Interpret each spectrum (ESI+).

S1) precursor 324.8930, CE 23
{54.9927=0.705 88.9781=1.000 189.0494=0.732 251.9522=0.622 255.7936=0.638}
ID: Reads as inorganic or metal-containing ion. (p = 0.65). Observed at 25.1 min.

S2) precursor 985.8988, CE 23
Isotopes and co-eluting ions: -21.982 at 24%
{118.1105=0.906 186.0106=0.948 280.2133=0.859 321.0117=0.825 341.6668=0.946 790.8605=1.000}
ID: Ion formula probably C63H118NO6+. The selected precursor is its M+1 isotope peak. Observed at 21.8 min.

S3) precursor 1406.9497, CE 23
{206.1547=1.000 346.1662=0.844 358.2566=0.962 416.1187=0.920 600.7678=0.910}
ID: Ion formula probably C71H128N11O17+. (p = 0.85). Observed at 26.2 min.
Peak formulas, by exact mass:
  206.1547 C13H20NO+
  346.1662 C20H20N5O+
  358.2566 C15H32N7O3+

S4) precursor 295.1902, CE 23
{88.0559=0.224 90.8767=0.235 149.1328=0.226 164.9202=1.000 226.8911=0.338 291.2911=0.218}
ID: Ion formula probably C17H27O4+. Another ion of the same compound would help confirm this. Much of the strong signal is not assigned to this ion. The spectrum may be mixed. Observed at 22.4 min.

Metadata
Source: Homo sapiens
MS platform: Thermo Orbitrap Exploris 240
Material: cultured fibroblast cells
Time: 72 hours post infection
Strain: HFF-hTERT fibroblasts
Treatment: mock infection
Run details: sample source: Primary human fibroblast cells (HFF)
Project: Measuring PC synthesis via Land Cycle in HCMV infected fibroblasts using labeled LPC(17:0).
